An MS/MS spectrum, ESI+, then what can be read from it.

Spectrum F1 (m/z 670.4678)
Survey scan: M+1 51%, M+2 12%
88.112	3
119.085	100	C9H11+
129.055	5	C6H9O3+
135.081	4
232.850	3
243.273	3
396.836	3
584.005	3
666.221	3
Result: Ion formula probably C40H64NO7+. This scan alone may not settle the call. tR 7.8 min. CE 30.

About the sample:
Sample origin: Caenorhabditis elegans
Acquired on: Thermo Orbitrap ID-X Tribrid
Sample: material: whole worms (day 1 adults); method: positive mode lipidomics, C18; time: day 1 adult; medium: NGM plates with OP50, 51 mM NaCl; genotype: wild type; chromatography: Reversed phase; Thermo Accucore Vanquish C18+ UHPLC (100 x 2.1mm, 1.5um)
Project: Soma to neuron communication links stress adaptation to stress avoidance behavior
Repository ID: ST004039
